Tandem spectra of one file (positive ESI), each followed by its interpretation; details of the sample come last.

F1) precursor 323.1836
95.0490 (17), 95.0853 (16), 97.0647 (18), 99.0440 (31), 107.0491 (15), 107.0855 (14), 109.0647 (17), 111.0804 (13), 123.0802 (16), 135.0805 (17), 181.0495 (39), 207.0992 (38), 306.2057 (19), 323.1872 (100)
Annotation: By mass alone: 107.0855 C8H11+, 95.0853 C7H11+. Formula: undetermined. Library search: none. Retention time: 2.9 min.

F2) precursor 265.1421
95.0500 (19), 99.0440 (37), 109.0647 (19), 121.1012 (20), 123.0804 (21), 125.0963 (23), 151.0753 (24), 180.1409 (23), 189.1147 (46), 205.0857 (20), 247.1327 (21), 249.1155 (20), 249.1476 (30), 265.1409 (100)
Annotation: Composition C15H21O4+; not identified further. (p = 1.00). Retention time: 2.9 min.
Annotated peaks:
  m/z 95.0500 C6H7O+
  m/z 99.0440 C5H7O2+
  m/z 109.0647 C7H9O+
  m/z 121.1012 C9H13+
  m/z 151.0753 C9H11O2+
  m/z 205.0857 C12H13O3+
  m/z 247.1327 C15H19O3+
  m/z 265.1409 C15H21O4+ precursor

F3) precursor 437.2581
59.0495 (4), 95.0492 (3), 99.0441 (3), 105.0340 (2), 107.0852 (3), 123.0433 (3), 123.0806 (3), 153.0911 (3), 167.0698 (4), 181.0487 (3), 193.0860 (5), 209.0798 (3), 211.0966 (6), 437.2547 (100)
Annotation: By mass alone: 107.0852 C8H11+, 59.0495 C3H7O+. Tentative formulas, best first: C18H37N4O8+, score 0.20. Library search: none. Retention time: 2.9 min.

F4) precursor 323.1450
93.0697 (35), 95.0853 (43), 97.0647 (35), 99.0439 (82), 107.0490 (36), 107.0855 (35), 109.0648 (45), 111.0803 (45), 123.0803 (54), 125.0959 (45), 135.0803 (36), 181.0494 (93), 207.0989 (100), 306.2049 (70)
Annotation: By mass alone: 107.0855 C8H11+, 95.0853 C7H11+, 93.0697 C7H9+. Formula: undetermined. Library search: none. Retention time: 2.9 min.

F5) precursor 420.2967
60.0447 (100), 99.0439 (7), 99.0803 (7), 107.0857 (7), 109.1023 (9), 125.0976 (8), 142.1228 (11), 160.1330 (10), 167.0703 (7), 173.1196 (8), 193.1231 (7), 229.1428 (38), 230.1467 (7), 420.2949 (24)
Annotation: By mass alone: 109.1023 C8H13+, 107.0857 C8H11+, 60.0447 C2H6NO+. Formula: undetermined. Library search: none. Retention time: 2.9 min.

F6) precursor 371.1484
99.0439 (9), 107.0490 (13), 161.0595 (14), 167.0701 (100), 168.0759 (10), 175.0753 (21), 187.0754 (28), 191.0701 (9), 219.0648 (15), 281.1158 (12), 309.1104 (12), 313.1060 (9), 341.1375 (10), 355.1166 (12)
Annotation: Ion formula probably C21H23O6+. This scan alone may not settle the call. (p = 0.86). Retention time: 2.9 min.
Annotated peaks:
  m/z 99.0439 C5H7O2+
  m/z 107.0490 C7H7O+
  m/z 161.0595 C10H9O2+
  m/z 167.0701 C9H11O3+
  m/z 175.0753 C11H11O2+
  m/z 187.0754 C12H11O2+
  m/z 191.0701 C11H11O3+
  m/z 219.0648 C12H11O4+
  m/z 281.1158 C18H17O3+
  m/z 309.1104 C19H17O4+
  m/z 313.1060 C18H17O5+
  m/z 341.1375 C20H21O5+
  m/z 355.1166 C20H19O6+
Candidates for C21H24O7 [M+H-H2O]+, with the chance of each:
  Simulanol, COc1cc(C2Oc3c(OC)cc(C=CCO)cc3C2CO)cc(OC)c1O, p=16%
  something else, p=84%

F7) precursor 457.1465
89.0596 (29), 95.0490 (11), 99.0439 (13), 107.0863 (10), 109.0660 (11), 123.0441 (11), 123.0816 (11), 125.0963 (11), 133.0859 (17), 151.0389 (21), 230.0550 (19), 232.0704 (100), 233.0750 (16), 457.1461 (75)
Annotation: Ion C22H26NaO9+, likely [M+Na]+ of C22H26O9; structure open. (p = 0.88). Retention time: 2.9 min.
Annotated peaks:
  m/z 89.0596 C4H9O2+
  m/z 95.0490 C6H7O+
  m/z 99.0439 C5H7O2+
  m/z 107.0863 C8H11+
  m/z 109.0660 C7H9O+
  m/z 123.0441 C7H7O2+
  m/z 133.0859 C6H13O3+
  m/z 151.0389 C8H7O3+
  m/z 457.1461 C22H26NaO9+ precursor
Candidates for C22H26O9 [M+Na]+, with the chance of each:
  COc1cc(C(=O)C(CO)Oc2c(OC)cc(C=CCO)cc2OC)cc(OC)c1O (in silico), p=13%
  COc1cc(C(O)C(CO)Oc2c(OC)cc(C=CCO)cc2OC)cc2c1OCO2 (in silico), p=5%
  something else, p=82%

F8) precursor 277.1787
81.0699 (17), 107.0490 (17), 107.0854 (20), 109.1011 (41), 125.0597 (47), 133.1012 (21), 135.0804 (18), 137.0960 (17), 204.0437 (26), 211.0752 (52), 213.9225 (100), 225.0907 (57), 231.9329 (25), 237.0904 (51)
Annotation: Ion C17H25O3+, likely [M+H]+ of C17H24O3; structure open. (p = 0.82). Retention time: 3.0 min.
Annotated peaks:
  m/z 81.0699 C6H9+
  m/z 107.0490 C7H7O+
  m/z 107.0854 C8H11+
  m/z 109.1011 C8H13+
  m/z 125.0597 C7H9O2+
  m/z 133.1012 C10H13+
  m/z 135.0804 C9H11O+
  m/z 137.0960 C9H13O+

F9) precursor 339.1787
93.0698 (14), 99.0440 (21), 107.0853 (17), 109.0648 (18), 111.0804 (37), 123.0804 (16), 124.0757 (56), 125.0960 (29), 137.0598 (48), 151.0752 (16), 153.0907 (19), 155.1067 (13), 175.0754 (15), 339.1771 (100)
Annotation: Ion C18H27O6+, likely [M+H]+ of C18H26O6; structure open. This scan alone may not settle the call. (p = 0.72). Retention time: 3.0 min.
Annotated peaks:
  m/z 93.0698 C7H9+
  m/z 99.0440 C5H7O2+
  m/z 107.0853 C8H11+
  m/z 109.0648 C7H9O+
  m/z 111.0804 C7H11O+
  m/z 137.0598 C8H9O2+
  m/z 151.0752 C9H11O2+
  m/z 153.0907 C9H13O2+
  m/z 155.1067 C9H15O2+
  m/z 175.0754 C11H11O2+
  m/z 339.1771 C18H27O6+ precursor

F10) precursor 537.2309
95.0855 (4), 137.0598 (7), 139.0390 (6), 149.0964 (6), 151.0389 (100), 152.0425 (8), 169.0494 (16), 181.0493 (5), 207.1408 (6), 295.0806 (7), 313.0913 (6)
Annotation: Ion C27H37O11+, likely [M+H]+ of C27H36O11; structure open. (p = 0.73). Retention time: 3.0 min.
Annotated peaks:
  m/z 95.0855 C7H11+
  m/z 137.0598 C8H9O2+
  m/z 139.0390 C7H7O3+
  m/z 149.0964 C10H13O+
  m/z 151.0389 C8H7O3+
  m/z 169.0494 C8H9O4+
  m/z 181.0493 C9H9O4+
  m/z 295.0806 C14H15O7+
  m/z 313.0913 C14H17O8+

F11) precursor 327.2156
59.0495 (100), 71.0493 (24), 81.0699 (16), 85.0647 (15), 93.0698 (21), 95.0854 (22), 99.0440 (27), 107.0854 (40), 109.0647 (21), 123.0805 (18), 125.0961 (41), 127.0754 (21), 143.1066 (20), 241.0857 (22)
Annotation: Ion C18H31O5+, likely [M+H]+ of C18H30O5; structure open. (p = 0.83). Retention time: 3.0 min.
Annotated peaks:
  m/z 59.0495 C3H7O+
  m/z 71.0493 C4H7O+
  m/z 81.0699 C6H9+
  m/z 85.0647 C5H9O+
  m/z 93.0698 C7H9+
  m/z 95.0854 C7H11+
  m/z 99.0440 C5H7O2+
  m/z 107.0854 C8H11+
  m/z 109.0647 C7H9O+
  m/z 127.0754 C7H11O2+
  m/z 143.1066 C8H15O2+

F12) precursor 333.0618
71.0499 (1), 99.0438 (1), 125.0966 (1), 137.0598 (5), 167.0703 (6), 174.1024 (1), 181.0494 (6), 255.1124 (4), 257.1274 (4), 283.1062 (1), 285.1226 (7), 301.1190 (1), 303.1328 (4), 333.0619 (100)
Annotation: Composition C12H14N4NaO4S+; not identified further. Another ion of the same compound would help confirm this. (p = 0.98). Retention time: 3.0 min.
Annotated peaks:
  m/z 71.0499 C4H7O+
  m/z 99.0438 C5H7O2+
  m/z 137.0598 C8H9O2+
  m/z 167.0703 C9H11O3+
  m/z 174.1024 C10H12N3+
  m/z 333.0619 C12H14N4NaO4S+ precursor

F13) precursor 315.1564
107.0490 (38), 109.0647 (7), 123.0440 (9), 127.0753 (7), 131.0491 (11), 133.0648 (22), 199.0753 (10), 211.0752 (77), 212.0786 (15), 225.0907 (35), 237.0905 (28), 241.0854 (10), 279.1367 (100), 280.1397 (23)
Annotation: Ion C19H23O4+, likely [M+H]+ of C19H22O4; structure open. (p = 0.87). Retention time: 3.0 min.
Annotated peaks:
  m/z 107.0490 C7H7O+
  m/z 109.0647 C7H9O+
  m/z 123.0440 C7H7O2+
  m/z 127.0753 C7H11O2+
  m/z 131.0491 C9H7O+
  m/z 133.0648 C9H9O+
  m/z 199.0753 C13H11O2+
  m/z 211.0752 C14H11O2+
  m/z 225.0907 C15H13O2+
  m/z 237.0905 C16H13O2+
  m/z 241.0854 C15H13O3+
  m/z 279.1367 C19H19O2+
Candidates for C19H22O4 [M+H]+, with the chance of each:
  Oc1ccc2cc1Oc1ccc(cc1)CCC(O)CC(O)CC2, p=30%
  Oc1ccc2cc1Oc1ccc(cc1)CCCCC(O)C(O)C2 (in silico), p=5%
  something else, p=65%

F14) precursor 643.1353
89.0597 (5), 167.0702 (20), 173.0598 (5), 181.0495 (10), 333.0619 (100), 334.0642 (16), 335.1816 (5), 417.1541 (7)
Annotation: Likely Sulfadimethoxine, COc1cc(NS(=O)(=O)c2ccc(N)cc2)nc(OC)n1 (C12H14N4O4S, [2M+Na]+). Class: Benzene and substituted derivatives. Another ion of the same compound would help confirm this. (p = 0.73). Retention time: 3.0 min.
Annotated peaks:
  m/z 89.0597 C4H9O2+

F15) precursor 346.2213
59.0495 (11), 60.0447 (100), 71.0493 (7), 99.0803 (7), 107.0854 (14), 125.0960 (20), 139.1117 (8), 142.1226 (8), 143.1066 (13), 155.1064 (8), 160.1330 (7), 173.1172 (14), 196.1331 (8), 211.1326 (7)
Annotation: Ion formula probably C17H32NO6+. This scan alone may not settle the call. (p = 0.87). Retention time: 3.0 min.
Annotated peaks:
  m/z 59.0495 C3H7O+
  m/z 71.0493 C4H7O+
  m/z 99.0803 C6H11O+
  m/z 107.0854 C8H11+
  m/z 139.1117 C9H15O+
  m/z 143.1066 C8H15O2+
  m/z 155.1064 C9H15O2+
  m/z 160.1330 C8H18NO2+
  m/z 173.1172 C9H17O3+
  m/z 196.1331 C11H18NO2+
  m/z 211.1326 C12H19O3+

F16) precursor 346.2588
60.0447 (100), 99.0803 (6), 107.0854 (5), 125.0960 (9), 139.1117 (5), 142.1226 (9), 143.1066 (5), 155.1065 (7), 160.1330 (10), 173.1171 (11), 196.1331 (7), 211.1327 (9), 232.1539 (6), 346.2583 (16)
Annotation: Ion formula probably C18H36NO5+. This scan alone may not settle the call. (p = 0.72). Retention time: 3.0 min.
Annotated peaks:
  m/z 99.0803 C6H11O+
  m/z 107.0854 C8H11+
  m/z 139.1117 C9H15O+
  m/z 143.1066 C8H15O2+
  m/z 155.1065 C9H15O2+
  m/z 160.1330 C8H18NO2+
  m/z 173.1171 C9H17O3+
  m/z 232.1539 C11H22NO4+
  m/z 346.2583 C18H36NO5+ precursor

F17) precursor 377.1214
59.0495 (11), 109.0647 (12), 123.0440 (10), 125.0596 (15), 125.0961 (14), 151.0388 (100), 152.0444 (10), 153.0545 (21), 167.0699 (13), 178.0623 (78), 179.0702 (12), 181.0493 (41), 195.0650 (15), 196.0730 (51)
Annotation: Ion C19H21O8+, likely [M+H]+ of C19H20O8; structure open. (p = 0.82). Retention time: 3.0 min.
Annotated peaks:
  m/z 59.0495 C3H7O+
  m/z 109.0647 C7H9O+
  m/z 123.0440 C7H7O2+
  m/z 125.0596 C7H9O2+
  m/z 151.0388 C8H7O3+
  m/z 153.0545 C8H9O3+
  m/z 167.0699 C9H11O3+
  m/z 179.0702 C10H11O3+
  m/z 181.0493 C9H9O4+
  m/z 195.0650 C10H11O4+

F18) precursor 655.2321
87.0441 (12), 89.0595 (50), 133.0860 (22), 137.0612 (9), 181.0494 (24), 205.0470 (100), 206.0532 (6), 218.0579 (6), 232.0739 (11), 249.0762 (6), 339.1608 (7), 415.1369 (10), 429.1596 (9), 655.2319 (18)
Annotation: Ion C32H40NaO13+, likely [M+Na]+ of C32H40O13; structure open. This scan alone may not settle the call. (p = 0.80). Retention time: 3.0 min.
Annotated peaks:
  m/z 87.0441 C4H7O2+
  m/z 89.0595 C4H9O2+
  m/z 133.0860 C6H13O3+
  m/z 181.0494 C9H9O4+
  m/z 205.0470 C9H10NaO4+
  m/z 249.0762 C13H13O5+
  m/z 339.1608 C21H23O4+
  m/z 655.2319 C32H40NaO13+ precursor

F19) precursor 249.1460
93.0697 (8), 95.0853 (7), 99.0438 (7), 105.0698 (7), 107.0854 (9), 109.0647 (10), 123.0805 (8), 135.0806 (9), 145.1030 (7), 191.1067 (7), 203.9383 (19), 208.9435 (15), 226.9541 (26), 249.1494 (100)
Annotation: Composition C15H21O3+; not identified further. (p = 0.96). Retention time: 3.0 min.
Annotated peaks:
  m/z 93.0697 C7H9+
  m/z 95.0853 C7H11+
  m/z 99.0438 C5H7O2+
  m/z 105.0698 C8H9+
  m/z 107.0854 C8H11+
  m/z 109.0647 C7H9O+
  m/z 135.0806 C9H11O+
  m/z 191.1067 C12H15O2+
  m/z 249.1494 C15H21O3+ precursor

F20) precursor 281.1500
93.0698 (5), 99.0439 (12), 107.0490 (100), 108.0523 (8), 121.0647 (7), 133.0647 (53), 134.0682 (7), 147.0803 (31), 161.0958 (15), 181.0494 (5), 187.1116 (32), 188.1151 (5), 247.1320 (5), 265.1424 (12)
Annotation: By mass alone: 93.0698 C7H9+. Tentative formulas, best first: C14H21N2O4+, score 0.16. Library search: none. Retention time: 3.1 min.

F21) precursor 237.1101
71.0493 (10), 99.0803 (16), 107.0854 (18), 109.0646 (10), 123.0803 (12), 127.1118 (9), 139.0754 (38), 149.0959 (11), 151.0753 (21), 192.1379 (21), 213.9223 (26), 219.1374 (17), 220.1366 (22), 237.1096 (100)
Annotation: Ion C11H18NaO4+, likely [M+Na]+ of C11H18O4; structure open. Another ion of the same compound would help confirm this. (p = 0.87). Retention time: 3.1 min.
Annotated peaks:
  m/z 71.0493 C4H7O+
  m/z 99.0803 C6H11O+
  m/z 107.0854 C8H11+
  m/z 109.0646 C7H9O+
  m/z 127.1118 C8H15O+
  m/z 139.0754 C8H11O2+
  m/z 149.0959 C10H13O+
  m/z 151.0753 C9H11O2+
  m/z 237.1096 C11H18NaO4+ precursor

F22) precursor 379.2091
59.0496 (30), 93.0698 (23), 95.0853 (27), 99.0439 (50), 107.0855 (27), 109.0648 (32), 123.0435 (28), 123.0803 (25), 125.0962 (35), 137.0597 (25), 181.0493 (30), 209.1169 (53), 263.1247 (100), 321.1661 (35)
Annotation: By mass alone: 107.0855 C8H11+, 95.0853 C7H11+, 93.0698 C7H9+, 59.0496 C3H7O+. Tentative formulas, best first: C19H32NaO6+, score 0.12. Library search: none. Retention time: 3.1 min.

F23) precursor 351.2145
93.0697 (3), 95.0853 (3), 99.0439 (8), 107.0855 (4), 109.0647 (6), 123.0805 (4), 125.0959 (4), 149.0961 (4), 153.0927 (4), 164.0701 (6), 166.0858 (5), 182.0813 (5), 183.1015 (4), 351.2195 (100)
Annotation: Composition C20H31O5+; not identified further. This scan alone may not settle the call. (p = 0.96). Retention time: 3.1 min.
Annotated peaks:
  m/z 93.0697 C7H9+
  m/z 95.0853 C7H11+
  m/z 99.0439 C5H7O2+
  m/z 107.0855 C8H11+
  m/z 109.0647 C7H9O+
  m/z 149.0961 C10H13O+
  m/z 183.1015 C10H15O3+
  m/z 351.2195 C20H31O5+ precursor

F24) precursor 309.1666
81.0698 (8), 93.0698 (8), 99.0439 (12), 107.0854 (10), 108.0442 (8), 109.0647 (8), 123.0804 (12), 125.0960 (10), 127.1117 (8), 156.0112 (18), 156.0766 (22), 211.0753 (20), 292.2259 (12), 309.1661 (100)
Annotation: By mass alone: 107.0854 C8H11+, 93.0698 C7H9+, 81.0698 C6H9+. Formula: undetermined. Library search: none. Retention time: 3.1 min.

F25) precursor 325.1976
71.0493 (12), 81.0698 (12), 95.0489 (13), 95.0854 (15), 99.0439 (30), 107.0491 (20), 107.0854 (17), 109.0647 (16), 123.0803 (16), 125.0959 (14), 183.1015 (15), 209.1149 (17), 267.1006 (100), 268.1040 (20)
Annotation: Ion formula probably C18H29O5+. This scan alone may not settle the call. (p = 0.73). Retention time: 3.1 min.
Annotated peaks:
  m/z 71.0493 C4H7O+
  m/z 81.0698 C6H9+
  m/z 95.0489 C6H7O+
  m/z 95.0854 C7H11+
  m/z 99.0439 C5H7O2+
  m/z 107.0491 C7H7O+
  m/z 107.0854 C8H11+
  m/z 109.0647 C7H9O+
  m/z 183.1015 C10H15O3+

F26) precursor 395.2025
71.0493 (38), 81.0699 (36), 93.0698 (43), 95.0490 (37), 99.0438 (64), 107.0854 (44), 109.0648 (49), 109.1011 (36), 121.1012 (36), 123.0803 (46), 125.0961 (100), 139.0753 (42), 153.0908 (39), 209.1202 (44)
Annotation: By mass alone: 121.1012 C9H13+, 109.1011 C8H13+, 107.0854 C8H11+, 93.0698 C7H9+, 81.0699 C6H9+. Tentative formulas, best first: C16H31N2O9+, score 0.11. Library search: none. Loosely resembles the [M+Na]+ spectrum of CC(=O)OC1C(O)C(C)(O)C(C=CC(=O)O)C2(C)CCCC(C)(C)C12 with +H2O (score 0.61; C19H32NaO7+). Retention time: 3.1 min.

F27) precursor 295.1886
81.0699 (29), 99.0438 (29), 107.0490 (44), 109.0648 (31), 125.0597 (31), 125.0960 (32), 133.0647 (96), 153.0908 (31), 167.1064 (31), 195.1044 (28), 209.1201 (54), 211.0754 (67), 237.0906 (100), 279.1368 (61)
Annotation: Composition C17H27O4+; not identified further. This scan alone may not settle the call. (p = 0.91). Retention time: 3.1 min.
Annotated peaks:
  m/z 81.0699 C6H9+
  m/z 99.0438 C5H7O2+
  m/z 107.0490 C7H7O+
  m/z 109.0648 C7H9O+
  m/z 125.0597 C7H9O2+
  m/z 133.0647 C9H9O+
  m/z 153.0908 C9H13O2+
  m/z 167.1064 C10H15O2+
Candidates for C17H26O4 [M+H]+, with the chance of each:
  Phytuberin, CC(=O)OC(C)(C)C1CCC2(C)COC3(C)C=COC23C1, p=12%
  CC(=O)OC(C)(C)C1CCC2(C)OCC3(C)C=COC32C1, p=4%
  something else, p=84%

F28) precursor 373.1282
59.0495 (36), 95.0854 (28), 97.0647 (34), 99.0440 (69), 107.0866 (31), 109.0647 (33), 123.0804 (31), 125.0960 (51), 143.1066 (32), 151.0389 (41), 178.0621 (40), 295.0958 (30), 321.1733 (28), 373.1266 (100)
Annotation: Tentative formulas, best first: C20H21O7+, score 0.55. Assuming C20H21O7+: assigned ions: 295.0958 C18H15O4+, 151.0389 C8H7O3+, 143.1066 C8H15O2+, 109.0647 C7H9O+, 107.0866 C8H11+, 99.0440 C5H7O2+, 97.0647 C6H9O+, 95.0854 C7H11+, 59.0495 C3H7O+. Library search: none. Retention time: 3.1 min.

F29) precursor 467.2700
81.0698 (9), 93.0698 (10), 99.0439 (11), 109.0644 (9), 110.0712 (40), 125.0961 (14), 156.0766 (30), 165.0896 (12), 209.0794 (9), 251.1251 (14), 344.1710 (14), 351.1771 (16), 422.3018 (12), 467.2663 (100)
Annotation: By mass alone: 93.0698 C7H9+, 81.0698 C6H9+. Tentative formulas, best first: C19H39N4O9+, score 0.19. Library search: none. Retention time: 3.1 min.

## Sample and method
Sample origin: Homo sapiens
MS platform: Q Exactive
Preparation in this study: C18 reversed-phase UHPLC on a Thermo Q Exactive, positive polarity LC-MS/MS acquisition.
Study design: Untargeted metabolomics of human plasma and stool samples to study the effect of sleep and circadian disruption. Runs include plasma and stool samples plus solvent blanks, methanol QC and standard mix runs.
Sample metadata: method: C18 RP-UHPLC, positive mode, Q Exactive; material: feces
Study: ONR HumanStudy
Accession: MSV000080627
